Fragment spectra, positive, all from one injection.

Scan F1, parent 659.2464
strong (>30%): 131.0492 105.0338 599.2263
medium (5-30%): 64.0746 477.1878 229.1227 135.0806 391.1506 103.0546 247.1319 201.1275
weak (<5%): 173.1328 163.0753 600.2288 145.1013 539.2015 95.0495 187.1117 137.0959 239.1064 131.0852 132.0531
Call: Low-mass fragments fit 135.0806 C9H11O+, 103.0546 C8H7+. Formula: undetermined. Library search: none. RT = 5.8 min

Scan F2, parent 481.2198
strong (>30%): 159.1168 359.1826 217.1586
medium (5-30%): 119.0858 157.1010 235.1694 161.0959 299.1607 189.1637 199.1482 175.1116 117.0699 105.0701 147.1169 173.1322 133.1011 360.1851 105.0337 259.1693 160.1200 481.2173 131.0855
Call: Low-mass fragments fit 173.1322 C13H17+, 161.0959 C11H13O+, 159.1168 C12H15+, 157.1010 C12H13+, 147.1169 C11H15+, 133.1011 C10H13+, 131.0855 C10H11+, 119.0858 C9H11+, 117.0699 C9H9+, 105.0701 C8H9+. Formula: undetermined. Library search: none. RT = 6.0 min

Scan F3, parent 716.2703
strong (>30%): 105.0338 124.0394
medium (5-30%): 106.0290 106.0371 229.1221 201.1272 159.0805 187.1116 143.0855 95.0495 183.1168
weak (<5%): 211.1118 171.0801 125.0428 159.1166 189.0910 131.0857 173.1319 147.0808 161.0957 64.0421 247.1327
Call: Low-mass fragments fit 143.0855 C11H11+, 124.0394 C6H6NO2+, 95.0495 C6H7O+. Formula: undetermined. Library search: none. RT = 6.0 min

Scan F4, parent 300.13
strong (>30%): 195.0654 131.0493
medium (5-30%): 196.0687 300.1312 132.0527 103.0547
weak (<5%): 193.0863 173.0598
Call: Ion formula probably C18H19O4+. What was isolated is the M+1 isotope of that ion. (p = 0.62). RT = 6.1 min

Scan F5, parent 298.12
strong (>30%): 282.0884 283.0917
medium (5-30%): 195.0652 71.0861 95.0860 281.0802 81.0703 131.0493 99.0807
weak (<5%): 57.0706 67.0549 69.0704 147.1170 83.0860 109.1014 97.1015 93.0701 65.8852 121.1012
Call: Reads as calcium adduct ion (CaC12H22N2O4+). (p = 0.60). RT = 6.1 min

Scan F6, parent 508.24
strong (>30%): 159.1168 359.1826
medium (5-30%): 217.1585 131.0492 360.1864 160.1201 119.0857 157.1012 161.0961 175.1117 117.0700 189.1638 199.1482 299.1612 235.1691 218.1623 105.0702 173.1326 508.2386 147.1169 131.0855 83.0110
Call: Ion formula probably C28H36NaO7+. What was isolated is the M+1 isotope of that ion. (p = 0.71). RT = 6.3 min

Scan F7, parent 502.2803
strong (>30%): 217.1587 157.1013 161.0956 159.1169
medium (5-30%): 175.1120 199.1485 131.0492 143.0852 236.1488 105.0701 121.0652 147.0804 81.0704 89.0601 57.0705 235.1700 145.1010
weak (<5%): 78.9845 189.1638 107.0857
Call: Low-mass fragments fit 159.1169 C12H15+, 157.1013 C12H13+, 145.1010 C11H13+, 121.0652 C8H9O+, 105.0701 C8H9+, 89.0601 C4H9O2+, 81.0704 C6H9+, 57.0705 C4H9+. Formula: undetermined. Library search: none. RT = 6.3 min

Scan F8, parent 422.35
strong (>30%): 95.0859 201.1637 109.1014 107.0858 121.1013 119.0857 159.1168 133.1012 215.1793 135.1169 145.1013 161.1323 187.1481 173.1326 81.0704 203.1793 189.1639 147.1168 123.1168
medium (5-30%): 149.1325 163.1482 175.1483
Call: Low-mass fragments fit 173.1326 C13H17+, 163.1482 C12H19+, 161.1323 C12H17+, 159.1168 C12H15+, 149.1325 C11H17+, 147.1168 C11H15+, 145.1013 C11H13+, 135.1169 C10H15+, 133.1012 C10H13+, 123.1168 C9H15+, 121.1013 C9H13+, 119.0857 C9H11+, 109.1014 C8H13+, 107.0858 C8H11+, 95.0859 C7H11+, 81.0704 C6H9+. Formula: undetermined. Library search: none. RT = 6.6 min

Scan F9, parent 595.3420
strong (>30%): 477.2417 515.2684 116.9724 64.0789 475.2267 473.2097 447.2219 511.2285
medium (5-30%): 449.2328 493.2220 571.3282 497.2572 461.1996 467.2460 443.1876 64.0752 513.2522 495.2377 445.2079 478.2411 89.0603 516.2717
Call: Low-mass fragments fit 89.0603 C4H9O2+. Formula: undetermined. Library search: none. RT = 7.6 min

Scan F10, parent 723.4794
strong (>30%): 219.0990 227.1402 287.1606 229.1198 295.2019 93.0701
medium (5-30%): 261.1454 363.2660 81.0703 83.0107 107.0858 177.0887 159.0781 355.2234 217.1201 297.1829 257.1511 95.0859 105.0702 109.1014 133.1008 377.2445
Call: Low-mass fragments fit 109.1014 C8H13+, 107.0858 C8H11+, 105.0702 C8H9+, 95.0859 C7H11+, 93.0701 C7H9+, 81.0703 C6H9+. Formula: undetermined. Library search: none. RT = 7.7 min

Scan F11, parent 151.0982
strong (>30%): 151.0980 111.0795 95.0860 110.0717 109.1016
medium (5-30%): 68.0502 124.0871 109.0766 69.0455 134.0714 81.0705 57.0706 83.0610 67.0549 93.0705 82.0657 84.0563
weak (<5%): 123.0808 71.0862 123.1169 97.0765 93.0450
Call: Low-mass fragments fit 134.0714 C7H8N3+, 124.0871 C6H10N3+, 123.0808 C8H11O+, 110.0717 C5H8N3+, 109.1016 C8H13+, 109.0766 C6H9N2+, 97.0765 C5H9N2+, 95.0860 C7H11+, 93.0705 C7H9+, 93.0450 C5H5N2+, 83.0610 C4H7N2+, 82.0657 C5H8N+, 81.0705 C6H9+, 71.0862 C5H11+, 68.0502 C4H6N+. Formula: undetermined. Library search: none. RT = 7.9 min

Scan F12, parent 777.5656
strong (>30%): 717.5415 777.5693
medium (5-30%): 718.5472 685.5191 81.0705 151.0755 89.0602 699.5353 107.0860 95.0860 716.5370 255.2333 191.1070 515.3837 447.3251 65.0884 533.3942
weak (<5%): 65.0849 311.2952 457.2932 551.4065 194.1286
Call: Low-mass fragments fit 107.0860 C8H11+, 95.0860 C7H11+, 89.0602 C4H9O2+, 81.0705 C6H9+. Formula: undetermined. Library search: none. RT = 7.9 min

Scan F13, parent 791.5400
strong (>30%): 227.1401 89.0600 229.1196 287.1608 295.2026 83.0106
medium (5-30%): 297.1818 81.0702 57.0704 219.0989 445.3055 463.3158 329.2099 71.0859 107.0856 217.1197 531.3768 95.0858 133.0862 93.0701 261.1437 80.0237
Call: Low-mass fragments fit 133.0862 C6H13O3+, 107.0856 C8H11+, 95.0858 C7H11+, 93.0701 C7H9+, 89.0600 C4H9O2+, 81.0702 C6H9+, 71.0859 C5H11+, 57.0704 C4H9+. Formula: undetermined. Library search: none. RT = 8.2 min

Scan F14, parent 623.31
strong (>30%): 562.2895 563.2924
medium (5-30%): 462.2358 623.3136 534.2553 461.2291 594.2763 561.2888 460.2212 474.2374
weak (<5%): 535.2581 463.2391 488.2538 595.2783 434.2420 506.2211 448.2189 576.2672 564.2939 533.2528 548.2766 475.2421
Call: Formula: undetermined. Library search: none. RT = 8.2 min

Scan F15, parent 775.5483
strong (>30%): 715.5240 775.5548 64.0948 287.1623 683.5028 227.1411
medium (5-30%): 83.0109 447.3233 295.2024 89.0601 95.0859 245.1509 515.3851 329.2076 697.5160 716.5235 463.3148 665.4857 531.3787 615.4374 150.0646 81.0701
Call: Low-mass fragments fit 95.0859 C7H11+, 89.0601 C4H9O2+, 81.0701 C6H9+. Formula: undetermined. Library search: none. RT = 8.2 min

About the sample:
Organism or sample type: Euphorbiaceae
Mass spectrometer: Q-Exactive Plus
Preparation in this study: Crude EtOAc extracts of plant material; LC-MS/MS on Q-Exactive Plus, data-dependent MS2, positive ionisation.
Extract: ethyl acetate
Material: plant crude extract
Method: Q-Exactive Plus, ddMS2, positive mode
Setting: New Caledonia
Project: New Caledonian Euphorbiaceae part2
MassIVE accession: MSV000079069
